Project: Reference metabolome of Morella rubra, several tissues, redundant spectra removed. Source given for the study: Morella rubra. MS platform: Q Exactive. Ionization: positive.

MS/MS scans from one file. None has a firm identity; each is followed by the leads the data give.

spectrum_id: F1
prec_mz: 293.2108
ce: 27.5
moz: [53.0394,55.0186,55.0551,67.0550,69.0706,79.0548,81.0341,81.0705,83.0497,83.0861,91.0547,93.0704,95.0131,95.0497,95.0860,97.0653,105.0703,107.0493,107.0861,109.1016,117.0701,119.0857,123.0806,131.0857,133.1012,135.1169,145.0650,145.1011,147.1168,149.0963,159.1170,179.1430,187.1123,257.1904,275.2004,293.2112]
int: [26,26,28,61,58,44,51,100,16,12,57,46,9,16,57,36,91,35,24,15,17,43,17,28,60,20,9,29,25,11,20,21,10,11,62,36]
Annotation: Likely formula C18H28O3 ([M+H]+, ion C18H29O3+). Likely class: Fatty Acyls. Confidence 0.80.
Fragment ions: 53.0394 C4H5+ | 55.0186 C3H3O+ | 55.0551 C4H7+ | 67.0550 C5H7+ | 69.0706 C5H9+ | 79.0548 C6H7+ | 81.0341 C5H5O+ | 81.0705 C6H9+ | 83.0497 C5H7O+ | 83.0861 C6H11+ | 91.0547 C7H7+ | 93.0704 C7H9+ | 95.0131 C5H3O2+ | 95.0497 C6H7O+ | 95.0860 C7H11+ | 97.0653 C6H9O+ | 105.0703 C8H9+ | 107.0493 C7H7O+ | 107.0861 C8H11+ | 109.1016 C8H13+ | 117.0701 C9H9+ | 119.0857 C9H11+ | 123.0806 C8H11O+ | 131.0857 C10H11+ | 133.1012 C10H13+ | 135.1169 C10H15+ | 145.0650 C10H9O+ | 145.1011 C11H13+ | 147.1168 C11H15+ | 149.0963 C10H13O+ | 159.1170 C12H15+ | 179.1430 C12H19O+ | 257.1904 C18H25O+ (loss of 2 H2O) | 275.2004 C18H27O2+ (loss of H2O) | 293.2112 C18H29O3+ precursor

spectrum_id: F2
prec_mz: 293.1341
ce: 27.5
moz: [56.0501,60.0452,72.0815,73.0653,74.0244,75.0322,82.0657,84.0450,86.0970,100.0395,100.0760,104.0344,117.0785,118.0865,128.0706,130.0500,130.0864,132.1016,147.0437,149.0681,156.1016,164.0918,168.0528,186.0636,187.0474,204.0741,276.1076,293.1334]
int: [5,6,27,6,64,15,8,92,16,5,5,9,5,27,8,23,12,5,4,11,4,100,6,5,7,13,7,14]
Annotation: Likely formula C11H20N2O7 ([M+H]+, ion C11H21N2O7+). Likely class: Carboxylic acids and derivatives. Confidence 0.79.
Fragment ions: 56.0501 C3H6N+ | 60.0452 C2H6NO+ | 72.0815 C4H10N+ | 73.0653 C4H9O+ | 74.0244 C2H4NO2+ | 82.0657 C5H8N+ | 84.0450 C4H6NO+ | 86.0970 C5H12N+ | 100.0395 C4H6NO2+ | 100.0760 C5H10NO+ | 104.0344 C3H6NO3+ | 118.0865 C5H12NO2+ | 128.0706 C6H10NO2+ | 130.0500 C5H8NO3+ | 130.0864 C6H12NO2+ | 132.1016 C6H14NO2+ | 147.0437 C9H7O2+ | 156.1016 C8H14NO2+ | 164.0918 C6H14NO4+ | 276.1076 C11H18NO7+ (loss of NH3) | 293.1334 C11H21N2O7+ precursor

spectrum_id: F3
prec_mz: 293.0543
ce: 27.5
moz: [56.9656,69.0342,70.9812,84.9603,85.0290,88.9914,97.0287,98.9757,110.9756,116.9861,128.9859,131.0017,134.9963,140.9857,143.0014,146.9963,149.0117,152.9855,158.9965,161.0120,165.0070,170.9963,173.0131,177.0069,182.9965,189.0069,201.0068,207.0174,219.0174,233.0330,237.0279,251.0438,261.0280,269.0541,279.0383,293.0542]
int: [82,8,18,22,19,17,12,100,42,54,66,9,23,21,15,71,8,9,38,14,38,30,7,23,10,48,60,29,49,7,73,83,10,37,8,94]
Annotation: Likely calcium adduct ion: CaC9H17O8+. Confidence 0.69.

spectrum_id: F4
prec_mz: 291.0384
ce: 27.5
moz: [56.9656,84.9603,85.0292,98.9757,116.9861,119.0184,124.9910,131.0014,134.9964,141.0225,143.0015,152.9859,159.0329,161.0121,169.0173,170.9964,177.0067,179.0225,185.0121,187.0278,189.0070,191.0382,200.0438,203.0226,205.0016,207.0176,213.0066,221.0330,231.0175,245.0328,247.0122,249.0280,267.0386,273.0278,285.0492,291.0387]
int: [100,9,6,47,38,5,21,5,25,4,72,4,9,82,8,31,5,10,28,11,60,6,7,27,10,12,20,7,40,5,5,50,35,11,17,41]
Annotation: Likely calcium adduct ion: CaC9H15O8+. Confidence 0.93.

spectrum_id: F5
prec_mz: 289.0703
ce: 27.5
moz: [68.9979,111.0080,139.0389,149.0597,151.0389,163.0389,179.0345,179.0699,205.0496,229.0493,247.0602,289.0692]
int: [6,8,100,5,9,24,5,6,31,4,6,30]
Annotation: Ion formula probably C15H13O6+. This spectrum alone may not be enough to confirm it. Confidence 0.79.
Fragment ions: 68.9979 C3HO2+ | 111.0080 C5H3O3+ | 139.0389 C7H7O3+ | 149.0597 C9H9O2+ | 151.0389 C8H7O3+ | 163.0389 C9H7O3+ | 179.0345 C9H7O4+ | 205.0496 C11H9O4+ (loss of C4H4O2) | 229.0493 C13H9O4+ (loss of C2H4O2) | 247.0602 C13H11O5+ (loss of C2H2O) | 289.0692 C15H13O6+ precursor

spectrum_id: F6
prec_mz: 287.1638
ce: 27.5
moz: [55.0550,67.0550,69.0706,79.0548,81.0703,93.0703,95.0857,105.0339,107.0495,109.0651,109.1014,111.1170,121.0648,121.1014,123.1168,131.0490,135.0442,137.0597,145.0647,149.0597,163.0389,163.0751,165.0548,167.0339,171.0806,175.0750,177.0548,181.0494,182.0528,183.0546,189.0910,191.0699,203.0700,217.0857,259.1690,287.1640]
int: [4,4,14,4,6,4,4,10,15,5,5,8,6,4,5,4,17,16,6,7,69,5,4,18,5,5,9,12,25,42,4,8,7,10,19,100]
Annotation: Ion formula probably C18H23O3+. Confidence 0.64.
Possible structures for C18H22O3 [M+H]+ (probability): CC(C)=CCCC(C)=CCc1cc(O)cc2c1OC(=O)C2 (7%) | CC1(C)CCCC2(C)c3c(O)cc(C=O)c(O)c3C=CC12 (3%) | not listed (90%)
Fragment ions: 55.0550 C4H7+ | 67.0550 C5H7+ | 69.0706 C5H9+ | 79.0548 C6H7+ | 81.0703 C6H9+ | 93.0703 C7H9+ | 95.0857 C7H11+ | 105.0339 C7H5O+ | 107.0495 C7H7O+ | 109.0651 C7H9O+ | 109.1014 C8H13+ | 111.1170 C8H15+ | 121.0648 C8H9O+ | 121.1014 C9H13+ | 123.1168 C9H15+ | 131.0490 C9H7O+ | 135.0442 C8H7O2+ | 137.0597 C8H9O2+ | 145.0647 C10H9O+ | 149.0597 C9H9O2+ | 163.0389 C9H7O3+ | 163.0751 C10H11O2+ | 165.0548 C9H9O3+ | 171.0806 C12H11O+ | 175.0750 C11H11O2+ | 177.0548 C10H9O3+ | 189.0910 C12H13O2+ (loss of C6H10O) | 191.0699 C11H11O3+ (loss of C7H12) | 203.0700 C12H11O3+ (loss of C6H12) | 217.0857 C13H13O3+ (loss of C5H10) | 259.1690 C17H23O2+ (loss of CO) | 287.1640 C18H23O3+ precursor

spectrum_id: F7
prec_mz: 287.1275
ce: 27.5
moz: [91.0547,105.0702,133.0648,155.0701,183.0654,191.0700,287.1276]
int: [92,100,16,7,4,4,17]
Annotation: [M+H]+ of C17H18O4; a weak lead is 1-(2-hydroxy-4,6-dimethoxyphenyl)-3-phenylpropan-1-one, COc1cc(O)c(C(=O)CCc2ccccc2)c(OC)c1 or something close to it. Likely class: Linear 1,3-diarylpropanoids. Confidence 0.52.
Possible structures for C17H18O4 [M+H]+ (probability): 1-(2-hydroxy-4,6-dimethoxyphenyl)-3-phenylpropan-1-one, COc1cc(O)c(C(=O)CCc2ccccc2)c(OC)c1 (41%) | not listed (59%)
Fragment ions: 91.0547 C7H7+ | 105.0702 C8H9+ | 133.0648 C9H9O+ | 155.0701 C8H11O3+ | 183.0654 C9H11O4+ | 191.0700 C11H11O3+ (loss of C6H8O) | 287.1276 C17H19O4+ precursor

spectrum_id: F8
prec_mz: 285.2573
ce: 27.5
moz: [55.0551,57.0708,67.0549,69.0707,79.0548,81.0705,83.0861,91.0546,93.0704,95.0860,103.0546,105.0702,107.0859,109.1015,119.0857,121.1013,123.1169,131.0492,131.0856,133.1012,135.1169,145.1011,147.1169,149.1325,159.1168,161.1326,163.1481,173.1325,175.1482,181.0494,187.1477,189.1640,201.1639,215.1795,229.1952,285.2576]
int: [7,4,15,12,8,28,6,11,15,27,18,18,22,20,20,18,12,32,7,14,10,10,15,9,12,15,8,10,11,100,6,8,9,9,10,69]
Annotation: The ion is C21H33+. Confidence 1.00.
Possible structures (probability): pregnanediol, CC(O)C1CCC2C3CCC4CC(O)CCC4(C)C3CCC12C as [M+H-2H2O]+ (30%) | C=C1CCC(=CC=C2CCCC3(C)C(C)CCC23)CC1C as [M+H]+ (6%) | bolasterone m, CC1CC2CC(O)CCC2(C)C2CCC3(C)C(CCC3(C)O)C12 as [M+H-2H2O]+ (3%) | not listed (61%)
Fragment ions: 55.0551 C4H7+ | 57.0708 C4H9+ | 67.0549 C5H7+ | 69.0707 C5H9+ | 79.0548 C6H7+ | 81.0705 C6H9+ | 83.0861 C6H11+ | 91.0546 C7H7+ | 93.0704 C7H9+ | 95.0860 C7H11+ | 103.0546 C8H7+ | 105.0702 C8H9+ | 107.0859 C8H11+ | 109.1015 C8H13+ | 119.0857 C9H11+ | 121.1013 C9H13+ | 123.1169 C9H15+ | 131.0856 C10H11+ | 133.1012 C10H13+ | 135.1169 C10H15+ | 145.1011 C11H13+ | 147.1169 C11H15+ | 149.1325 C11H17+ | 159.1168 C12H15+ | 161.1326 C12H17+ | 163.1481 C12H19+ | 173.1325 C13H17+ | 175.1482 C13H19+ | 187.1477 C14H19+ (loss of C7H14) | 189.1640 C14H21+ (loss of C7H12) | 201.1639 C15H21+ (loss of C6H12) | 215.1795 C16H23+ (loss of C5H10) | 229.1952 C17H25+ (loss of C4H8) | 285.2576 C21H33+ precursor

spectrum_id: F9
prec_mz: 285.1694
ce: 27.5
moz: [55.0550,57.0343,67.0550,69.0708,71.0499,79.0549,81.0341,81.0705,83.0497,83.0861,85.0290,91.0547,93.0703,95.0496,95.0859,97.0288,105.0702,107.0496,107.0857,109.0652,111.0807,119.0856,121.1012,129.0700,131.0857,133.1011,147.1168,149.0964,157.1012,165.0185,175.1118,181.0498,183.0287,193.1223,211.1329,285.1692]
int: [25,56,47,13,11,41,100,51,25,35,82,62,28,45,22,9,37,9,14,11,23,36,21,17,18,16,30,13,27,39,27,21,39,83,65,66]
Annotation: Likely formula C15H24O5 ([M+H]+, ion C15H25O5+). Likely class: Fatty Acyls. Confidence 0.72.
Possible structures for C15H24O5 [M+H]+ (probability): O=C(CCCCCCCc1ccco1)OCC(O)CO (in silico) (11%) | CCC=CCC1C(=O)CCC1CC(=O)OCC(O)CO (10%) | not listed (79%)
Fragment ions: 55.0550 C4H7+ | 57.0343 C3H5O+ | 67.0550 C5H7+ | 69.0708 C5H9+ | 71.0499 C4H7O+ | 79.0549 C6H7+ | 81.0341 C5H5O+ | 81.0705 C6H9+ | 83.0497 C5H7O+ | 83.0861 C6H11+ | 85.0290 C4H5O2+ | 91.0547 C7H7+ | 93.0703 C7H9+ | 95.0496 C6H7O+ | 95.0859 C7H11+ | 97.0288 C5H5O2+ | 105.0702 C8H9+ | 107.0496 C7H7O+ | 107.0857 C8H11+ | 109.0652 C7H9O+ | 111.0807 C7H11O+ | 119.0856 C9H11+ | 121.1012 C9H13+ | 129.0700 C10H9+ | 131.0857 C10H11+ | 133.1011 C10H13+ | 147.1168 C11H15+ | 149.0964 C10H13O+ | 157.1012 C12H13+ | 175.1118 C12H15O+ | 193.1223 C12H17O2+ (loss of C3H8O3) | 211.1329 C12H19O3+ (loss of C3H6O2) | 285.1692 C15H25O5+ precursor

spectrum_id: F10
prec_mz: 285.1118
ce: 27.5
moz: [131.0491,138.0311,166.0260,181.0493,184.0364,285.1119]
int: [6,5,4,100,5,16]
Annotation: Likely Flavokawain b, COc1cc(O)c(C(=O)C=Cc2ccccc2)c(OC)c1 or a close isomer (C17H16O4, [M+H]+). Likely class: Linear 1,3-diarylpropanoids. Confidence 0.79.
Possible structures for C17H16O4 [M+H]+ (probability): Flavokawain b, COc1cc(O)c(C(=O)C=Cc2ccccc2)c(OC)c1 (38%) | 1-(4-hydroxy-2,6-dimethoxyphenyl)-3-phenylprop-2-en-1-one, COc1cc(O)cc(OC)c1C(=O)C=Cc1ccccc1 (7%) | not listed (55%)
Fragment ions: 131.0491 C9H7O+ | 181.0493 C9H9O4+ | 285.1119 C17H17O4+ precursor

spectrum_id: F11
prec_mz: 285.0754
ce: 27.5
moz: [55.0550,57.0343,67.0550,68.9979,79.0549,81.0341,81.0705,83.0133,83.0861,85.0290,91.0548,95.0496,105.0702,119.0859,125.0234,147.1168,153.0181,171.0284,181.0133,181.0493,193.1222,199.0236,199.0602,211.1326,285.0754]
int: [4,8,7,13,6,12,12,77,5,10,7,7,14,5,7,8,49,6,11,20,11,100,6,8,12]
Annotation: Likely formula C16H12O5 ([M+H]+, ion C16H13O5+). Confidence 0.78.
Fragment ions: 55.0550 C4H7+ | 57.0343 C3H5O+ | 67.0550 C5H7+ | 68.9979 C3HO2+ | 79.0549 C6H7+ | 81.0341 C5H5O+ | 83.0133 C4H3O2+ | 85.0290 C4H5O2+ | 91.0548 C7H7+ | 95.0496 C6H7O+ | 105.0702 C8H9+ | 125.0234 C6H5O3+ | 153.0181 C7H5O4+ | 171.0284 C7H7O5+ | 181.0133 C8H5O5+ | 181.0493 C9H9O4+ | 285.0754 C16H13O5+ precursor

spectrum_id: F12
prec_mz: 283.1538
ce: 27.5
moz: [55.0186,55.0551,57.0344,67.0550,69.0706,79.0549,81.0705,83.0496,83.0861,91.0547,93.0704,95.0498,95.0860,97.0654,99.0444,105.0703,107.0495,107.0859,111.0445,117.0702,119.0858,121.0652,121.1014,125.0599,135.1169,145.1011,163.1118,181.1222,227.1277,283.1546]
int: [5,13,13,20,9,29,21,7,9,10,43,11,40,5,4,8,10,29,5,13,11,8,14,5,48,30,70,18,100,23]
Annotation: Likely formula C15H22O5 ([M+H]+, ion C15H23O5+). Confidence 0.81.
Fragment ions: 55.0186 C3H3O+ | 55.0551 C4H7+ | 57.0344 C3H5O+ | 67.0550 C5H7+ | 69.0706 C5H9+ | 79.0549 C6H7+ | 81.0705 C6H9+ | 83.0496 C5H7O+ | 83.0861 C6H11+ | 91.0547 C7H7+ | 93.0704 C7H9+ | 95.0498 C6H7O+ | 95.0860 C7H11+ | 97.0654 C6H9O+ | 99.0444 C5H7O2+ | 105.0703 C8H9+ | 107.0495 C7H7O+ | 107.0859 C8H11+ | 111.0445 C6H7O2+ | 117.0702 C9H9+ | 119.0858 C9H11+ | 121.0652 C8H9O+ | 121.1014 C9H13+ | 125.0599 C7H9O2+ | 135.1169 C10H15+ | 145.1011 C11H13+ | 163.1118 C11H15O+ | 181.1222 C11H17O2+ | 227.1277 C12H19O4+ (loss of C3H4O) | 283.1546 C15H23O5+ precursor

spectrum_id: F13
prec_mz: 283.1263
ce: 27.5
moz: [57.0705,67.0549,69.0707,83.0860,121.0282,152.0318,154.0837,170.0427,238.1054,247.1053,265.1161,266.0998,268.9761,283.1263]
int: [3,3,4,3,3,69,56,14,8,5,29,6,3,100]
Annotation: [M+Na]+ of C11H20N2O5; a weak lead is gamma-Glutamylleucine, CC(C)CC(NC(=O)CCC(N)C(=O)O)C(=O)O or something close to it. Likely class: Carboxylic acids and derivatives. Confidence 0.53.
Possible structures for C11H20N2O5 [M+Na]+ (probability): gamma-Glutamylleucine, CC(C)CC(NC(=O)CCC(N)C(=O)O)C(=O)O (15%) | gamma-Glu-Ile, CCC(C)C(NC(=O)CCC(N)C(=O)O)C(=O)O (5%) | not listed (80%)
Fragment ions: 57.0705 C4H9+ | 67.0549 C5H7+ | 69.0707 C5H9+ | 83.0860 C6H11+ | 121.0282 C7H5O2+ | 152.0318 C5H7NNaO3+ | 154.0837 C6H13NNaO2+ | 170.0427 C5H9NNaO4+ | 238.1054 C10H17NNaO4+ (loss of CH3NO) | 265.1161 C11H18N2NaO4+ (loss of H2O) | 266.0998 C11H17NNaO5+ (loss of NH3) | 283.1263 C11H20N2NaO5+ precursor

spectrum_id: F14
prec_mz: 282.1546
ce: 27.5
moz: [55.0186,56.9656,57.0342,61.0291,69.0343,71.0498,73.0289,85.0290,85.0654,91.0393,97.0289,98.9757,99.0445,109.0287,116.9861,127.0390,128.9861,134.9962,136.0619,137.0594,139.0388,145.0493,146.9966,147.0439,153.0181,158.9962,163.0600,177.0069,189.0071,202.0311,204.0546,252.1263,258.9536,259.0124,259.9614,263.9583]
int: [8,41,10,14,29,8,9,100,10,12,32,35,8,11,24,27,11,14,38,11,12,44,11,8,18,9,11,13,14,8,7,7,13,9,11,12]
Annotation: Ion formula probably C11H24NO7+. Confidence 0.53.
Fragment ions: 55.0186 C3H3O+ | 57.0342 C3H5O+ | 61.0291 C2H5O2+ | 69.0343 C4H5O+ | 71.0498 C4H7O+ | 73.0289 C3H5O2+ | 85.0290 C4H5O2+ | 85.0654 C5H9O+ | 91.0393 C3H7O3+ | 97.0289 C5H5O2+ | 99.0445 C5H7O2+ | 109.0287 C6H5O2+ | 127.0390 C6H7O3+ | 137.0594 C8H9O2+ | 139.0388 C7H7O3+ | 145.0493 C6H9O4+ | 147.0439 C9H7O2+ | 153.0181 C7H5O4+ | 163.0600 C6H11O5+

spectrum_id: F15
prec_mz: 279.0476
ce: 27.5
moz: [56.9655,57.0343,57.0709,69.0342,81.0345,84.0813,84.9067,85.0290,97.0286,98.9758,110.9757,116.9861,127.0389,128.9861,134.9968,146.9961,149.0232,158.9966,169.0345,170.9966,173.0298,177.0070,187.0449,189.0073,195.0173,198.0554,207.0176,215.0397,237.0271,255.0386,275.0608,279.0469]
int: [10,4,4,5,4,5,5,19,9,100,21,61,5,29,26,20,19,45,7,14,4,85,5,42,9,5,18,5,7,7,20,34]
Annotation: Likely calcium adduct ion: CaC5H16N2O7Na+. Confidence 0.68.
